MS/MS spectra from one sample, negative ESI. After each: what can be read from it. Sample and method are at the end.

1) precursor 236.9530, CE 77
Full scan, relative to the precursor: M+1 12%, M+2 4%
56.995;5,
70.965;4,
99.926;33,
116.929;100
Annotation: Likely inorganic or metal-containing ion. This scan alone may not settle the call. (p = 0.78). It comes off at 13.1 min.

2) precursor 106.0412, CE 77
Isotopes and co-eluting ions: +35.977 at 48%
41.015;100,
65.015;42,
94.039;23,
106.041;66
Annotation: Likely formula C5H5N3 ([M-H]-, ion C5H4N3-). (p = 0.89). It comes off at 13.1 min.
Peak assignments: m/z 106.041 C5H4N3- precursor | m/z 65.015 C3HN2-

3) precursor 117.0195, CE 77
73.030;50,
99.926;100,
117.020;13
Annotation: Ion formula C4H5O4-; adduct and structure open. The spectrum may be mixed. It comes off at 13.1 min.

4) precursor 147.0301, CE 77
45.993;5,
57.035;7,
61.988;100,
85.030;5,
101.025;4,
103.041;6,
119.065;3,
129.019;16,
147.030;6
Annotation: Ion formula C5H7O5-; adduct and structure open. Much of the strong signal is not assigned to this ion. The spectrum may be mixed. It comes off at 13.1 min.

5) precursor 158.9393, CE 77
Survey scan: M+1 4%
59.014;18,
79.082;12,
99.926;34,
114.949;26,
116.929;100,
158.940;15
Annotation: Likely inorganic or metal-containing ion. (p = 0.80). It comes off at 13.1 min.

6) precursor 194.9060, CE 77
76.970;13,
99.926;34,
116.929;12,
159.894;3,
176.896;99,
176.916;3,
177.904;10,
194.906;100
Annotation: Likely inorganic or metal-containing ion. (p = 0.80). It comes off at 13.1 min.

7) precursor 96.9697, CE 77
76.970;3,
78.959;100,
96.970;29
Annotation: Tentative composition CH2ClO3-. (p = 0.52). It comes off at 13.1 min.
Peak assignments: m/z 96.970 CH2ClO3- precursor | m/z 78.959 CClO2-
Structure candidates for CH3ClO3 [M-H]-, most likely first: chloromethanetriol, OC(O)(O)Cl 0.26 | other 0.74

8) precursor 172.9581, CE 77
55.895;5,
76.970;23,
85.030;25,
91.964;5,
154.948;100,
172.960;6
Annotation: Likely inorganic or metal-containing ion. (p = 0.80) The spectrum may be mixed. It comes off at 13.1 min.

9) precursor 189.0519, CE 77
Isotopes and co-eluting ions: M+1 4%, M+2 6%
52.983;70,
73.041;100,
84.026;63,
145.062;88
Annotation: Likely formula C6H10N2O5 ([M-H]-, ion C6H9N2O5-). (p = 0.76). It comes off at 13.2 min.
Peak assignments: m/z 145.062 C5H9N2O3- | m/z 73.041 C2H5N2O-
Structure candidates for C6H10N2O5 [M-H]-, most likely first: Glycyl-dl-aspartic acid, NCC(=O)NC(CC(=O)O)C(=O)O 0.37 | NC(=O)CN(CC(=O)O)CC(=O)O 0.11 | 3-[[2-(carboxyamino)acetyl]amino]propanoic acid, O=C(O)CCNC(=O)CNC(=O)O 0.07 | other 0.45

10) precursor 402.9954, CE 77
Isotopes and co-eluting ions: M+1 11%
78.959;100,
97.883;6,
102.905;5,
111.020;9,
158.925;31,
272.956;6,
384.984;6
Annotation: Likely Uridine 5'-diphosphate, O=c1ccn(C2OC(COP(=O)(O)OP(=O)(O)O)C(O)C2O)c(=O)[nH]1 (C9H14N2O12P2, [M-H]-). (p = 0.73). It comes off at 13.2 min.
Peak assignments: m/z 384.984 C9H11N2O11P2- | m/z 111.020 C4H3N2O2- (piece *n1ccc(=O)[nH]c1=O) | m/z 78.959 O3P- metaphosphate
Structure candidates for C9H14N2O12P2 [M-H]-, most likely first: Uridine 5'-diphosphate, O=c1ccn(C2OC(COP(=O)(O)OP(=O)(O)O)C(O)C2O)c(=O)[nH]1 0.73 | other 0.27

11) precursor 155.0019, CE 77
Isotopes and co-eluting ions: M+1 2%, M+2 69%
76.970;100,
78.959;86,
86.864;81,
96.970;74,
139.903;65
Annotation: Tentative composition C3H7O5S-. It comes off at 13.2 min.

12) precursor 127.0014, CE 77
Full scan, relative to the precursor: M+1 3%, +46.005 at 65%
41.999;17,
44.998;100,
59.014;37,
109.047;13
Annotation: Likely salt cluster ion: C3H4O4Na-. (p = 0.97). It comes off at 13.2 min.

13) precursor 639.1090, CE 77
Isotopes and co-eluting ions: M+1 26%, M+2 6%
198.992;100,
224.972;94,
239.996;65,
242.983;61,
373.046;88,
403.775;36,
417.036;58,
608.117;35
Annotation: Tentative composition C26H23N8O8S2-. This scan alone may not settle the call. (p = 0.70). It comes off at 13.2 min.
Peak assignments: m/z 224.972 C5H5O8S- | m/z 198.992 C4H7O7S-

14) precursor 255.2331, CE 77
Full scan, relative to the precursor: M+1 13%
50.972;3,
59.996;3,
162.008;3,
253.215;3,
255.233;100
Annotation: Tentative composition C16H31O2-. It comes off at 13.2 min.

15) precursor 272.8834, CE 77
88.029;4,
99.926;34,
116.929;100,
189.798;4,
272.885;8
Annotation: Likely inorganic or metal-containing ion. (p = 0.65). It comes off at 13.2 min.

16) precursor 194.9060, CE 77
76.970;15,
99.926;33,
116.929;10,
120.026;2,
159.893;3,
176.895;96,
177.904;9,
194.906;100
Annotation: Likely inorganic or metal-containing ion. (p = 0.80). It comes off at 13.2 min.

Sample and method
Acquired on: Thermo Orbitrap Exploris 240
Preparation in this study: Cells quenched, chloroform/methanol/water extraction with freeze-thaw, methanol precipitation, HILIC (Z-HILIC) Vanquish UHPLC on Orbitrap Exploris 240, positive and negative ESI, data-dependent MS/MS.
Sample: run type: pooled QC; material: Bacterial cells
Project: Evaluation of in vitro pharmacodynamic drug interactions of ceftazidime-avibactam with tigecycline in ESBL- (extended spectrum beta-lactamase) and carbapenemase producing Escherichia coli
